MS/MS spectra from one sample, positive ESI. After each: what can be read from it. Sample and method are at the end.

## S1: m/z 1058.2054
peak 109.0287 / 10.3 <C6H5O2+>, peak 127.0392 / 34.6 <C6H7O3+>, peak 153.0182 / 100.0 <C7H5O4+>, peak 277.0343 / 83.5 <C13H9O7+>, peak 303.0138 / 26.7, peak 319.0082 / 11.9, peak 333.0243 / 18.0 <C15H9O9+>, peak 351.0351 / 10.7 <C15H11O10+>, peak 629.0770 / 10.2 <C28H21O17+>, peak 935.0766 / 9.5
C46H44NO28+; most likely C46H40O28 as [M+NH4]+. No structure assigned. It comes off at 288 s.

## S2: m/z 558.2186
peak 85.0289 / 3.3, peak 85.0653 / 5.5 <C5H9O+>, peak 127.0388 / 4.5 <C6H7O3+>, peak 153.0182 / 100.0 <C7H5O4+>, peak 171.0289 / 22.8 <C7H7O5+>, peak 191.1063 / 6.0 <C12H15O2+>, peak 209.1171 / 18.3 <C12H17O3+>, peak 227.1279 / 14.5 <C12H19O4+>, peak 297.0603 / 14.4 <C13H13O8+>, peak 315.0708 / 43.7 <C13H15O9+>
Tentatively CC(C=CCC1C(=O)CCC1CC(=O)O)OC1OC(COC(=O)c2cc(O)c(O)c(O)c2)C(O)C(O)C1O or a related isomer (C25H32O13, [M+NH4]+). Class: Fatty Acyls. It comes off at 261 s.
Ranked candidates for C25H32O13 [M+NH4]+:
O=C(O)CC1CCC(=O)C1CC=CCCOC1OC(COC(=O)c2cc(O)c(O)c(O)c2)C(O)C(O)C1O: 16%
CC(C=CCC1C(=O)CCC1CC(=O)O)OC1OC(COC(=O)c2cc(O)c(O)c(O)c2)C(O)C(O)C1O: 4%
something else: 80%

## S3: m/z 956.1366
peak 127.0391 / 6.1 <C6H7O3+>, peak 153.0183 / 100.0 <C7H5O4+>, peak 233.0447 / 4.2 <C12H9O5+>, peak 237.0407 / 2.9, peak 261.0395 / 3.5, peak 277.0343 / 26.0 <C13H9O7+>, peak 279.0498 / 2.7, peak 297.0606 / 3.2, peak 303.0134 / 19.5, peak 447.0555 / 3.2
Tentatively Tellimagrandin II, O=C(OC1OC2COC(=O)c3cc(O)c(O)c(O)c3-c3c(cc(O)c(O)c3O)C(=O)OC2C(OC(=O)c2cc(O)c(O)c(O)c2)C1OC(=O)c1cc(O)c(O)c(O)c1)c1cc(O)c(O)c(O)c1 or a related isomer (C41H30O26, [M+NH4]+). Class: Tannins. It comes off at 259 s.
Ranked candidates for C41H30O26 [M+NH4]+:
Tellimagrandin II, O=C(OC1OC2COC(=O)c3cc(O)c(O)c(O)c3-c3c(cc(O)c(O)c3O)C(=O)OC2C(OC(=O)c2cc(O)c(O)c(O)c2)C1OC(=O)c1cc(O)c(O)c(O)c1)c1cc(O)c(O)c(O)c1: 33%
Nupharin A, O=C(OCC1OC(OC(=O)c2cc(O)c(O)c(O)c2)C(OC(=O)c2cc(O)c(O)c(O)c2)C2OC(=O)c3cc(O)c(O)c(O)c3-c3c(cc(O)c(O)c3O)C(=O)OC12)c1cc(O)c(O)c(O)c1: 17%
Punicafolin, O=C(OC1OC2COC(=O)c3cc(O)c(O)c(O)c3-c3c(cc(O)c(O)c3O)C(=O)OC(C2OC(=O)c2cc(O)c(O)c(O)c2)C1OC(=O)c1cc(O)c(O)c(O)c1)c1cc(O)c(O)c(O)c1: 5%
O=C1C(O)=CC2C(=O)OC3C(OC(=O)c4cc(O)c(O)c(O)c4)OC(COC(=O)c4cc(O)c(O)c(O)c4)C(OC(=O)c4cc(O)c(O)c(O)c4C2=C1O)C3OC(=O)c1cc(O)c(O)c(O)c1: 4%
something else: 41%

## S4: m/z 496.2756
peak 81.0705 / 100.0 <C6H9+>, peak 85.0290 / 67.1 <C4H5O2+>, peak 91.0395 / 4.9 <C3H7O3+>, peak 95.0861 / 5.7 <C7H11+>, peak 97.0289 / 12.6 <C5H5O2+>, peak 127.0391 / 33.1 <C6H7O3+>, peak 137.1326 / 91.0 <C10H17+>, peak 145.0496 / 94.9 <C6H9O4+>, peak 163.0601 / 40.2 <C6H11O5+>, peak 325.1146 / 11.9 <C12H21O10+>
Tentatively Jasminoside N, CC(C)=CCCC(C)=CCOC1OC(COC2OC(CO)C(O)C(O)C2O)C(O)C(O)C1O or a related isomer (C22H38O11, [M+NH4]+). Class: Prenol lipids. It comes off at 292 s.
Ranked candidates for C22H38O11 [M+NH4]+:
Jasminoside N, CC(C)=CCCC(C)=CCOC1OC(COC2OC(CO)C(O)C(O)C2O)C(O)C(O)C1O: 12%
C=CC(C)(CCC=C(C)C)OC1OC(CO)C(OC2OC(CO)C(O)C(O)C2O)C(O)C1O: 9%
CC(C)=CCCC(C)=CCOC1OC(CO)C(OC2OC(CO)C(O)C(O)C2O)C(O)C1O: 6%
C=CC(C)(CCC=C(C)C)OC1OC(COC2OC(CO)C(O)C(O)C2O)C(O)C(O)C1O (in silico): 3%
something else: 70%

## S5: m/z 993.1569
peak 81.0338 / 2.9, peak 109.0287 / 8.3 <C6H5O2+>, peak 127.0390 / 14.9 <C6H7O3+>, peak 153.0183 / 95.5 <C7H5O4+>, peak 171.0291 / 3.0, peak 259.0248 / 4.8 <C13H7O6+>, peak 277.0345 / 100.0 <C13H9O7+>, peak 297.0590 / 3.4, peak 303.0135 / 52.3, peak 321.0266 / 3.3
Tentative composition C43H38NaO26+. This ion alone may not settle the call. It comes off at 267 s.

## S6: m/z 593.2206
peak 185.0417 / 1.1 <C6H10NaO5+>, peak 201.0371 / 2.6 <C6H10NaO6+>, peak 203.0527 / 18.3 <C6H12NaO6+>, peak 234.0861 / 11.7 <C11H15NaO4+•>, peak 235.0939 / 4.8 <C11H16NaO4+>, peak 381.1164 / 1.6 <C16H22NaO9+>, peak 383.1462 / 12.9 <C20H24NaO6+>, peak 396.1369 / 0.8, peak 413.1583 / 2.3 <C21H26NaO7+>, peak 593.2204 / 100.0 <C27H38NaO13+ (precursor)>
Tentatively Rourinoside, COc1cc(C(OC2OC(CO)C(O)C(O)C2O)C(CO)Oc2c(OC)cc(CCCO)cc2OC)ccc1O or a related isomer (C27H38O13, [M+Na]+). Class: Lignan glycosides. It comes off at 258 s.
Ranked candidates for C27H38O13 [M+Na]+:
Rourinoside, COc1cc(C(OC2OC(CO)C(O)C(O)C2O)C(CO)Oc2c(OC)cc(CCCO)cc2OC)ccc1O: 42%
something else: 58%

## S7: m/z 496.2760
peak 69.0708 / 2.6, peak 81.0705 / 100.0 <C6H9+>, peak 85.0290 / 34.5 <C4H5O2+>, peak 91.0395 / 3.7, peak 95.0862 / 11.1 <C7H11+>, peak 97.0290 / 9.2 <C5H5O2+>, peak 127.0392 / 18.8 <C6H7O3+>, peak 137.1326 / 44.2 <C10H17+>, peak 145.0496 / 45.3 <C6H9O4+>, peak 163.0597 / 15.6 <C6H11O5+>
Tentatively Jasminoside N, CC(C)=CCCC(C)=CCOC1OC(COC2OC(CO)C(O)C(O)C2O)C(O)C(O)C1O or a related isomer (C22H38O11, [M+NH4]+). It comes off at 305 s.
Ranked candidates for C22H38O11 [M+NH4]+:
Jasminoside N, CC(C)=CCCC(C)=CCOC1OC(COC2OC(CO)C(O)C(O)C2O)C(O)C(O)C1O: 12%
C=CC(C)(CCC=C(C)C)OC1OC(CO)C(OC2OC(CO)C(O)C(O)C2O)C(O)C1O: 9%
CC(C)=CCCC(C)=CCOC1OC(CO)C(OC2OC(CO)C(O)C(O)C2O)C(O)C1O: 6%
C=CC(C)(CCC=C(C)C)OC1OC(COC2OC(CO)C(O)C(O)C2O)C(O)C(O)C1O (in silico): 3%
something else: 70%

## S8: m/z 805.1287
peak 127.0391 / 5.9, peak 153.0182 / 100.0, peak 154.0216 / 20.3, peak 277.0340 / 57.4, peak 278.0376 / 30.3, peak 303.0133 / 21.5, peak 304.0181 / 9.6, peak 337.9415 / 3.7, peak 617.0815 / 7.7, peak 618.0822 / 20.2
Tentatively O=C(OC1OC2COC(=O)c3cc(O)c(O)c(O)c3-c3c(cc(O)c(O)c3O)C(=O)OC(C2O)C1OC(=O)c1cc(O)c(O)c(O)c1)c1cc(O)c(O)c(O)c1 or a related isomer (C34H26O22, [M+NH4]+). Class: Tannins. The selected precursor is its M+1 isotope peak. It comes off at 241 s.

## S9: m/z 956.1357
peak 127.0395 / 3.8, peak 153.0182 / 100.0 <C7H5O4+>, peak 195.1120 / 2.1, peak 237.0401 / 7.1 <C11H9O6+>, peak 261.0392 / 4.9 <C13H9O6+>, peak 277.0342 / 42.6 <C13H9O7+>, peak 278.0382 / 6.9, peak 279.0494 / 2.7, peak 297.0614 / 2.1, peak 303.0134 / 22.9
Tentatively Tellimagrandin II, O=C(OC1OC2COC(=O)c3cc(O)c(O)c(O)c3-c3c(cc(O)c(O)c3O)C(=O)OC2C(OC(=O)c2cc(O)c(O)c(O)c2)C1OC(=O)c1cc(O)c(O)c(O)c1)c1cc(O)c(O)c(O)c1 or a related isomer (C41H30O26, [M+NH4]+). Class: Tannins. It comes off at 255 s.
Ranked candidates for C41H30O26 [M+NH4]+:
Tellimagrandin II, O=C(OC1OC2COC(=O)c3cc(O)c(O)c(O)c3-c3c(cc(O)c(O)c3O)C(=O)OC2C(OC(=O)c2cc(O)c(O)c(O)c2)C1OC(=O)c1cc(O)c(O)c(O)c1)c1cc(O)c(O)c(O)c1: 33%
Nupharin A, O=C(OCC1OC(OC(=O)c2cc(O)c(O)c(O)c2)C(OC(=O)c2cc(O)c(O)c(O)c2)C2OC(=O)c3cc(O)c(O)c(O)c3-c3c(cc(O)c(O)c3O)C(=O)OC12)c1cc(O)c(O)c(O)c1: 17%
Punicafolin, O=C(OC1OC2COC(=O)c3cc(O)c(O)c(O)c3-c3c(cc(O)c(O)c3O)C(=O)OC(C2OC(=O)c2cc(O)c(O)c(O)c2)C1OC(=O)c1cc(O)c(O)c(O)c1)c1cc(O)c(O)c(O)c1: 5%
O=C1C(O)=CC2C(=O)OC3C(OC(=O)c4cc(O)c(O)c(O)c4)OC(COC(=O)c4cc(O)c(O)c(O)c4)C(OC(=O)c4cc(O)c(O)c(O)c4C2=C1O)C3OC(=O)c1cc(O)c(O)c(O)c1: 4%
something else: 41%

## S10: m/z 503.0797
peak 146.8868 / 0.7, peak 185.0420 / 27.1 <C6H10NaO5+>, peak 286.1918 / 0.6, peak 340.0178 / 4.8, peak 341.0265 / 16.3 <C15H10NaO8+>, peak 414.9552 / 0.5, peak 457.1745 / 1.1, peak 475.1838 / 0.9, peak 498.4510 / 0.6, peak 503.0795 / 100.0 <C21H20NaO13+ (precursor)>
Tentatively Myricetin-3-O-galactoside, O=c1c(OC2OC(CO)C(O)C(O)C2O)c(-c2cc(O)c(O)c(O)c2)oc2cc(O)cc(O)c12 or a related isomer (C21H20O13, [M+Na]+). Class: Flavonoids. It comes off at 254 s.
Ranked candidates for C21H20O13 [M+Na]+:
Myricetin-3-O-galactoside, O=c1c(OC2OC(CO)C(O)C(O)C2O)c(-c2cc(O)c(O)c(O)c2)oc2cc(O)cc(O)c12: 65%
something else: 35%

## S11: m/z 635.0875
peak 81.0344 / 3.4, peak 109.0290 / 4.2 <C6H5O2+>, peak 127.0396 / 5.6 <C6H7O3+>, peak 153.0183 / 66.3 <C7H5O4+>, peak 154.0226 / 2.1, peak 259.0233 / 2.0, peak 277.0343 / 100.0 <C13H9O7+>, peak 303.0142 / 11.2, peak 320.0442 / 2.1
C27H23O18+; most likely C27H22O18 as [M+H]+. No structure assigned. It comes off at 257 s.
Ranked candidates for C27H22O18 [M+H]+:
Corilagin, O=C(OC1OC2COC(=O)c3cc(O)c(O)c(O)c3-c3c(cc(O)c(O)c3O)C(=O)OC(C2O)C1O)c1cc(O)c(O)c(O)c1: 30%
Strictinin, O=C(OC1OC2COC(=O)c3cc(O)c(O)c(O)c3-c3c(cc(O)c(O)c3O)C(=O)OC2C(O)C1O)c1cc(O)c(O)c(O)c1: 9%
O=C(OC(C(=O)CO)C1OC(=O)c2cc(O)c(O)c(O)c2-c2c(cc(O)c(O)c2O)C(=O)OCC1O)c1cc(O)c(O)c(O)c1: 3%
something else: 58%

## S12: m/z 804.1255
peak 127.0391 / 5.9 <C6H7O3+>, peak 153.0182 / 100.0 <C7H5O4+>, peak 261.0395 / 4.8 <C13H9O6+>, peak 277.0341 / 78.9 <C13H9O7+>, peak 297.0609 / 4.7 <C13H13O8+>, peak 303.0135 / 28.1, peak 321.0255 / 2.9, peak 447.0561 / 6.0 <C20H15O12+>, peak 599.0681 / 4.1 <C27H19O16+>, peak 617.0767 / 28.8 <C27H21O17+>
Tentatively O=C(OC1OC2COC(=O)c3cc(O)c(O)c(O)c3-c3c(cc(O)c(O)c3O)C(=O)OC(C2O)C1OC(=O)c1cc(O)c(O)c(O)c1)c1cc(O)c(O)c(O)c1 or a related isomer (C34H26O22, [M+NH4]+). Class: Tannins. It comes off at 241 s.

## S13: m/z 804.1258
peak 127.0387 / 3.6, peak 153.0183 / 76.8 <C7H5O4+>, peak 237.0392 / 3.5, peak 261.0400 / 4.1 <C13H9O6+>, peak 277.0343 / 100.0 <C13H9O7+>, peak 297.0609 / 6.2 <C13H13O8+>, peak 303.0132 / 24.5, peak 321.0233 / 4.1, peak 447.0575 / 5.7 <C20H15O12+>, peak 617.0756 / 11.7
Tentatively O=C(OC1OC2COC(=O)c3cc(O)c(O)c(O)c3-c3c(cc(O)c(O)c3O)C(=O)OC(C2O)C1OC(=O)c1cc(O)c(O)c(O)c1)c1cc(O)c(O)c(O)c1 or a related isomer (C34H26O22, [M+NH4]+). Class: Tannins. It comes off at 245 s.

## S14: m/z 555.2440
peak 135.0804 / 27.0 <C9H11O+>, peak 153.0183 / 97.0 <C7H5O4+>, peak 171.0286 / 15.6 <C7H7O5+>, peak 205.1589 / 100.0 <C14H21O+>, peak 223.1691 / 93.1 <C14H23O2+>, peak 297.0608 / 21.0 <C13H13O8+>, peak 315.0702 / 27.1, peak 319.1279 / 16.1, peak 537.2345 / 36.0 <C27H37O11+>, peak 555.2375 / 30.9
C27H39O12+; most likely C27H38O12 as [M+H]+. No structure assigned. It comes off at 292 s.

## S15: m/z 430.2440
peak 81.0704 / 2.6, peak 115.0390 / 4.0 <C5H7O3+ from *C(=O)CCC(=O)OC>, peak 123.1170 / 20.2 <C9H15+>, peak 159.0651 / 9.3 <C7H11O4+ from *CCOC(=O)CCC(=O)OC>, peak 176.0916 / 4.9 <C7H14NO4+>, peak 216.1229 / 100.0 <C10H18NO4+>, peak 242.1386 / 4.3 <C12H20NO4+>, peak 430.2433 / 35.2 <C21H36NO8+ (precursor)>
[M+H]+ of C21H35NO8, probably COC(=O)CCC(=O)OCCN1C(C)(C)CC(OC(=O)CCC(=O)OC)CC1(C)C. Class: Carboxylic acids and derivatives. It comes off at 277 s.
Ranked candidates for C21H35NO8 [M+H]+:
COC(=O)CCC(=O)OCCN1C(C)(C)CC(OC(=O)CCC(=O)OC)CC1(C)C: 77%
something else: 23%

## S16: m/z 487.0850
peak 61.0521 / 1.9, peak 185.0421 / 25.3 <C6H10NaO5+>, peak 324.0222 / 4.8, peak 325.0321 / 16.6 <C15H10NaO7+>, peak 335.0965 / 2.6, peak 341.0270 / 10.0 <C15H10NaO8+>, peak 487.0849 / 100.0 <C21H20NaO12+ (precursor)>
Tentatively Hyperoside, O=c1c(OC2OC(CO)C(O)C(O)C2O)c(-c2ccc(O)c(O)c2)oc2cc(O)cc(O)c12 or a related isomer (C21H20O12, [M+Na]+). Class: Flavonoids. It comes off at 272 s.
Ranked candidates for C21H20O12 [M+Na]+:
Hyperoside, O=c1c(OC2OC(CO)C(O)C(O)C2O)c(-c2ccc(O)c(O)c2)oc2cc(O)cc(O)c12: 63%
Isoquercitroside, O=c1c(OC2OC(C(O)CO)C(O)C2O)c(-c2ccc(O)c(O)c2)oc2cc(O)cc(O)c12: 8%
something else: 29%

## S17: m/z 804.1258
peak 127.0385 / 4.3 <C6H7O3+>, peak 153.0183 / 86.6 <C7H5O4+>, peak 233.0443 / 3.5, peak 237.0392 / 3.2, peak 277.0342 / 100.0 <C13H9O7+>, peak 297.0606 / 4.3 <C13H13O8+>, peak 303.0134 / 29.3, peak 447.0559 / 5.8 <C20H15O12+>, peak 467.0817 / 3.0, peak 617.0761 / 11.3 <C27H21O17+>
Tentatively O=C(OC1OC2COC(=O)c3cc(O)c(O)c(O)c3-c3c(cc(O)c(O)c3O)C(=O)OC(C2O)C1OC(=O)c1cc(O)c(O)c(O)c1)c1cc(O)c(O)c(O)c1 or a related isomer (C34H26O22, [M+NH4]+). Class: Tannins. It comes off at 244 s.

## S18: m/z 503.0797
peak 133.1014 / 4.9 <C10H13+>, peak 185.0420 / 30.4 <C6H10NaO5+>, peak 187.1486 / 3.7, peak 205.1583 / 6.6, peak 217.1590 / 7.3, peak 277.0384 / 4.1, peak 341.0263 / 17.2 <C15H10NaO8+>, peak 439.3157 / 4.0, peak 455.3143 / 4.0, peak 503.0790 / 100.0 <C21H20NaO13+ (precursor)>
Tentatively Myricetin-3-O-galactoside, O=c1c(OC2OC(CO)C(O)C(O)C2O)c(-c2cc(O)c(O)c(O)c2)oc2cc(O)cc(O)c12 or a related isomer (C21H20O13, [M+Na]+). It comes off at 256 s.
Ranked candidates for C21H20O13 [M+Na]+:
Myricetin-3-O-galactoside, O=c1c(OC2OC(CO)C(O)C(O)C2O)c(-c2cc(O)c(O)c(O)c2)oc2cc(O)cc(O)c12: 39%
Tagetiin, O=c1c(OC2OC(CO)C(O)C(O)C2O)c(-c2ccc(O)c(O)c2)oc2cc(O)c(O)c(O)c12: 3%
Gossypetin 3-glucoside, O=c1c(OC2OC(CO)C(O)C(O)C2O)c(-c2ccc(O)c(O)c2)oc2c(O)c(O)cc(O)c12: 3%
something else: 55%

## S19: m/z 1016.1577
peak 127.0391 / 16.4 <C6H7O3+>, peak 153.0183 / 100.0 <C7H5O4+>, peak 277.0342 / 59.8 <C13H9O7+>, peak 303.0131 / 32.4, peak 319.0076 / 10.5, peak 333.0240 / 13.4 <C15H9O9+>, peak 335.0393 / 4.1 <C15H11O9+>, peak 629.0800 / 11.5 <C28H21O17+>, peak 935.0748 / 11.7, peak 949.0941 / 8.9 <C42H29O26+>
C43H38NO28+; most likely C43H34O28 as [M+NH4]+. No structure assigned. It comes off at 250 s.

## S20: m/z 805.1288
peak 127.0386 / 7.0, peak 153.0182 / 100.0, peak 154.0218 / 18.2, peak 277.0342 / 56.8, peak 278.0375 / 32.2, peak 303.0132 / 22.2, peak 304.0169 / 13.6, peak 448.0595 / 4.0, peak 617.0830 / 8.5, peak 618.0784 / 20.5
Tentatively O=C(OC1OC2COC(=O)c3cc(O)c(O)c(O)c3-c3c(cc(O)c(O)c3O)C(=O)OC(C2O)C1OC(=O)c1cc(O)c(O)c(O)c1)c1cc(O)c(O)c(O)c1 or a related isomer (C34H26O22, [M+NH4]+). The selected precursor is its M+1 isotope peak. It comes off at 242 s.

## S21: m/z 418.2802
peak 95.0859 / 2.2, peak 109.1015 / 14.2 <C8H13+>, peak 119.0857 / 9.3 <C9H11+>, peak 135.1168 / 25.6 <C10H15+>, peak 137.0966 / 2.6, peak 175.1481 / 14.3 <C13H19+>, peak 193.1588 / 27.5 <C13H21O+>, peak 211.1692 / 100.0 <C13H23O2+>
C21H40NO7+; most likely C21H36O7 as [M+NH4]+. No structure assigned. It comes off at 288 s.

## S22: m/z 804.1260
peak 127.0386 / 3.6, peak 153.0183 / 71.9 <C7H5O4+>, peak 237.0387 / 4.2, peak 277.0043 / 5.3 <C5H9O13+>, peak 277.0343 / 100.0 <C13H9O7+>, peak 279.0474 / 4.1, peak 297.0607 / 5.4 <C13H13O8+>, peak 303.0132 / 24.8, peak 447.0543 / 5.3, peak 617.0760 / 13.0 <C27H21O17+>
Tentatively O=C(OC1OC2COC(=O)c3cc(O)c(O)c(O)c3-c3c(cc(O)c(O)c3O)C(=O)OC(C2O)C1OC(=O)c1cc(O)c(O)c(O)c1)c1cc(O)c(O)c(O)c1 or a related isomer (C34H26O22, [M+NH4]+). Class: Tannins. It comes off at 246 s.

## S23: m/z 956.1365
peak 109.0284 / 2.1, peak 127.0394 / 5.7 <C6H7O3+>, peak 153.0182 / 100.0 <C7H5O4+>, peak 233.0450 / 3.2, peak 261.0381 / 3.0, peak 277.0341 / 30.9 <C13H9O7+>, peak 303.0137 / 18.9, peak 638.9068 / 2.6, peak 747.1900 / 2.4
Tentatively Tellimagrandin II, O=C(OC1OC2COC(=O)c3cc(O)c(O)c(O)c3-c3c(cc(O)c(O)c3O)C(=O)OC2C(OC(=O)c2cc(O)c(O)c(O)c2)C1OC(=O)c1cc(O)c(O)c(O)c1)c1cc(O)c(O)c(O)c1 or a related isomer (C41H30O26, [M+NH4]+). Class: Tannins. It comes off at 260 s.
Ranked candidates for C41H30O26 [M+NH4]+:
Tellimagrandin II, O=C(OC1OC2COC(=O)c3cc(O)c(O)c(O)c3-c3c(cc(O)c(O)c3O)C(=O)OC2C(OC(=O)c2cc(O)c(O)c(O)c2)C1OC(=O)c1cc(O)c(O)c(O)c1)c1cc(O)c(O)c(O)c1: 33%
Nupharin A, O=C(OCC1OC(OC(=O)c2cc(O)c(O)c(O)c2)C(OC(=O)c2cc(O)c(O)c(O)c2)C2OC(=O)c3cc(O)c(O)c(O)c3-c3c(cc(O)c(O)c3O)C(=O)OC12)c1cc(O)c(O)c(O)c1: 17%
Punicafolin, O=C(OC1OC2COC(=O)c3cc(O)c(O)c(O)c3-c3c(cc(O)c(O)c3O)C(=O)OC(C2OC(=O)c2cc(O)c(O)c(O)c2)C1OC(=O)c1cc(O)c(O)c(O)c1)c1cc(O)c(O)c(O)c1: 5%
O=C1C(O)=CC2C(=O)OC3C(OC(=O)c4cc(O)c(O)c(O)c4)OC(COC(=O)c4cc(O)c(O)c(O)c4)C(OC(=O)c4cc(O)c(O)c(O)c4C2=C1O)C3OC(=O)c1cc(O)c(O)c(O)c1: 4%
something else: 41%

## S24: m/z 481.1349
peak 85.0291 / 6.8 <C4H5O2+>, peak 153.0184 / 48.7 <C7H5O4+>, peak 191.0705 / 40.5 <C11H11O3+>, peak 209.0808 / 18.7 <C11H13O4+>, peak 233.0808 / 18.7 <C13H13O4+>, peak 257.0820 / 15.5 <C15H13O4+>, peak 275.0914 / 19.0 <C15H15O5+>, peak 319.0450 / 100.0 <C15H11O8+>, peak 336.9992 / 8.2, peak 392.9885 / 11.0
Tentative composition C22H25O12+. It comes off at 262 s.

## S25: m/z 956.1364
peak 127.0392 / 8.2 <C6H7O3+>, peak 153.0182 / 100.0 <C7H5O4+>, peak 233.0448 / 3.7, peak 237.0395 / 2.8, peak 261.0395 / 4.7 <C13H9O6+>, peak 275.0183 / 2.3, peak 277.0341 / 27.8 <C13H9O7+>, peak 278.0376 / 2.3, peak 279.0495 / 3.3, peak 303.0134 / 19.3
Tentatively Tellimagrandin II, O=C(OC1OC2COC(=O)c3cc(O)c(O)c(O)c3-c3c(cc(O)c(O)c3O)C(=O)OC2C(OC(=O)c2cc(O)c(O)c(O)c2)C1OC(=O)c1cc(O)c(O)c(O)c1)c1cc(O)c(O)c(O)c1 or a related isomer (C41H30O26, [M+NH4]+). Class: Tannins. It comes off at 258 s.
Ranked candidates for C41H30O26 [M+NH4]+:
Tellimagrandin II, O=C(OC1OC2COC(=O)c3cc(O)c(O)c(O)c3-c3c(cc(O)c(O)c3O)C(=O)OC2C(OC(=O)c2cc(O)c(O)c(O)c2)C1OC(=O)c1cc(O)c(O)c(O)c1)c1cc(O)c(O)c(O)c1: 33%
Nupharin A, O=C(OCC1OC(OC(=O)c2cc(O)c(O)c(O)c2)C(OC(=O)c2cc(O)c(O)c(O)c2)C2OC(=O)c3cc(O)c(O)c(O)c3-c3c(cc(O)c(O)c3O)C(=O)OC12)c1cc(O)c(O)c(O)c1: 17%
Punicafolin, O=C(OC1OC2COC(=O)c3cc(O)c(O)c(O)c3-c3c(cc(O)c(O)c3O)C(=O)OC(C2OC(=O)c2cc(O)c(O)c(O)c2)C1OC(=O)c1cc(O)c(O)c(O)c1)c1cc(O)c(O)c(O)c1: 5%
O=C1C(O)=CC2C(=O)OC3C(OC(=O)c4cc(O)c(O)c(O)c4)OC(COC(=O)c4cc(O)c(O)c(O)c4)C(OC(=O)c4cc(O)c(O)c(O)c4C2=C1O)C3OC(=O)c1cc(O)c(O)c(O)c1: 4%
something else: 41%

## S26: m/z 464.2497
peak 85.0290 / 27.9 <C4H5O2+>, peak 87.0446 / 12.7 <C4H7O2+>, peak 93.0704 / 100.0 <C7H9+>, peak 97.0290 / 27.2 <C5H5O2+>, peak 107.0859 / 20.0 <C8H11+>, peak 115.0393 / 81.8 <C5H7O3+>, peak 133.0498 / 71.3 <C5H9O4+>, peak 135.1170 / 64.1 <C10H15+>, peak 145.0495 / 19.6 <C6H9O4+>, peak 150.0761 / 14.5 <C5H12NO4+>
Tentatively CC1(C)C2C=C(COC3OC(COC4OCC(O)(CO)C4O)C(O)C(O)C3O)CC1C2 or a related isomer (C21H34O10, [M+NH4]+). Class: Prenol lipids. It comes off at 303 s.
Ranked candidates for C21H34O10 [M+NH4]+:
CC1(C)C2CC=C(COC3OC(COC4OCC(O)(CO)C4O)C(O)C(O)C3O)C1C2: 7%
CC1(C)C2CC=C(COC3OC(COC4OC(CO)C(O)C4O)C(O)C(O)C3O)C1C2: 6%
CC1(C)C2C=C(COC3OC(COC4OCC(O)(CO)C4O)C(O)C(O)C3O)CC1C2: 6%
CC1(C)C2CC=C(COC3OC(COC4OCC(O)C(O)C4O)C(O)C(O)C3O)C1C2: 5%
something else: 76%

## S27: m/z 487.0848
peak 169.0471 / 9.4 <C6H10NaO4+>, peak 185.0422 / 26.8 <C6H10NaO5+>, peak 293.1313 / 2.6, peak 325.0309 / 12.9, peak 341.0267 / 63.2 <C15H10NaO8+>, peak 441.1784 / 12.2, peak 487.0847 / 100.0 <C21H20NaO12+ (precursor)>
[M+Na]+ of C21H20O12; probably Myricitrin, CC1OC(Oc2c(-c3cc(O)c(O)c(O)c3)oc3cc(O)cc(O)c3c2=O)C(O)C(O)C1O or a near isomer. It comes off at 271 s.
Ranked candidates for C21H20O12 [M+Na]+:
Myricitrin, CC1OC(Oc2c(-c3cc(O)c(O)c(O)c3)oc3cc(O)cc(O)c3c2=O)C(O)C(O)C1O: 80%
something else: 20%

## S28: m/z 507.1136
peak 153.0183 / 100.0 <C7H5O4+>, peak 205.0490 / 14.0 <C11H9O4+>, peak 217.0497 / 34.7 <C12H9O4+>, peak 235.0603 / 98.5 <C12H11O5+>, peak 259.0602 / 32.1 <C14H11O5+>, peak 261.0394 / 12.0 <C13H9O6+>, peak 301.0710 / 43.7 <C16H13O6+>, peak 319.0809 / 30.1 <C16H15O7+>, peak 337.0923 / 44.7 <C16H17O8+>, peak 355.1021 / 14.5 <C16H19O9+>
Tentatively Cc1cc(=O)c2c(O)cc(O)c(C3OC(CO)C(O)C(O)C3OC(=O)c3cc(O)c(O)c(O)c3)c2o1 or a related isomer (C23H22O13, [M+H]+). It comes off at 249 s.
Ranked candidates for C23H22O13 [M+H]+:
Cc1cc(=O)c2c(O)cc(O)c(C3OC(CO)C(O)C(O)C3OC(=O)c3cc(O)c(O)c(O)c3)c2o1: 16%
Cc1cc(=O)c2c(O)cc(O)c(C3OC(COC(=O)c4cc(O)c(O)c(O)c4)C(O)C(O)C3O)c2o1: 7%
Cc1cc(=O)c2c(O)c(C3OC(CO)C(O)C(O)C3OC(=O)c3cc(O)c(O)c(O)c3)c(O)cc2o1: 5%
something else: 72%

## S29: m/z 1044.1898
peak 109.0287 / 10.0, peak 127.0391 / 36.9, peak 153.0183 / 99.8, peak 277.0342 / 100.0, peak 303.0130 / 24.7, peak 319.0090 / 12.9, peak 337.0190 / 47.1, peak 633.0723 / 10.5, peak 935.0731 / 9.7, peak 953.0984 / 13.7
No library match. No confident formula. By mass alone: 127.0391 C6H7O3+, 109.0287 C6H5O2+. It comes off at 280 s.

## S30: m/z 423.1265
peak 303.0503 / 2.9 <C15H11O7+>, peak 303.0823 / 4.0, peak 311.0735 / 16.2 <C12H16NaO8+>, peak 327.0463 / 2.3, peak 333.0933 / 5.4, peak 337.0499 / 2.0, peak 353.0495 / 2.2 <C13H14NaO10+>, peak 355.0596 / 2.1, peak 405.1167 / 15.9 <C18H22NaO9+>, peak 423.1252 / 100.0 <C18H24NaO10+ (precursor)>
Tentative composition C18H24NaO10+. It comes off at 252 s.

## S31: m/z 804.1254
peak 127.0393 / 6.7 <C6H7O3+>, peak 153.0183 / 100.0 <C7H5O4+>, peak 261.0398 / 3.6, peak 277.0342 / 99.5 <C13H9O7+>, peak 297.0606 / 5.0 <C13H13O8+>, peak 303.0131 / 34.4, peak 321.0248 / 3.2, peak 447.0544 / 8.3, peak 599.0682 / 3.1, peak 617.0772 / 28.5 <C27H21O17+>
Tentatively O=C(OC1OC2COC(=O)c3cc(O)c(O)c(O)c3-c3c(cc(O)c(O)c3O)C(=O)OC(C2O)C1OC(=O)c1cc(O)c(O)c(O)c1)c1cc(O)c(O)c(O)c1 or a related isomer (C34H26O22, [M+NH4]+). It comes off at 242 s.

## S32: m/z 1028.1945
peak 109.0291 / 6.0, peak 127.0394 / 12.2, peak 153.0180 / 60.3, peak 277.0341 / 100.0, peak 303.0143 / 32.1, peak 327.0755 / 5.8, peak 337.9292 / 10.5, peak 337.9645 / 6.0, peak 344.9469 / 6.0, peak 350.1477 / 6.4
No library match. No confident formula. By mass alone: 127.0394 C6H7O3+, 109.0291 C6H5O2+. It comes off at 273 s.

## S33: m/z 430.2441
peak 102.0919 / 2.2, peak 115.0395 / 2.8, peak 123.1171 / 21.4 <C9H15+>, peak 159.0657 / 6.1 <C7H11O4+ from *CCOC(=O)CCC(=O)OC>, peak 176.0928 / 4.1 <C7H14NO4+>, peak 216.1230 / 100.0 <C10H18NO4+>, peak 242.1402 / 3.8, peak 298.2003 / 2.7, peak 430.2443 / 38.8 <C21H36NO8+ (precursor)>
[M+H]+ of C21H35NO8, probably COC(=O)CCC(=O)OCCN1C(C)(C)CC(OC(=O)CCC(=O)OC)CC1(C)C. Class: Carboxylic acids and derivatives. It comes off at 278 s.
Ranked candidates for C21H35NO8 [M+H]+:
COC(=O)CCC(=O)OCCN1C(C)(C)CC(OC(=O)CCC(=O)OC)CC1(C)C: 77%
something else: 23%

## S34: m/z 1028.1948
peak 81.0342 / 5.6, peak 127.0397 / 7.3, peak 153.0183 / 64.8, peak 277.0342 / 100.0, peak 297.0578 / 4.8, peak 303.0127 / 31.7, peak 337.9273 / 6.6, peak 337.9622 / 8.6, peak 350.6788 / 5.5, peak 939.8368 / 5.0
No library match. No confident formula. By mass alone: 127.0397 C6H7O3+, 81.0342 C5H5O+. It comes off at 270 s.

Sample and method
Source: Myrtus communis
MS platform: Orbitrap Fusion
Material: leaf
Setting: botanical garden, adult live plants
Project: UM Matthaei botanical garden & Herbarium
Keywords: Plant peptides
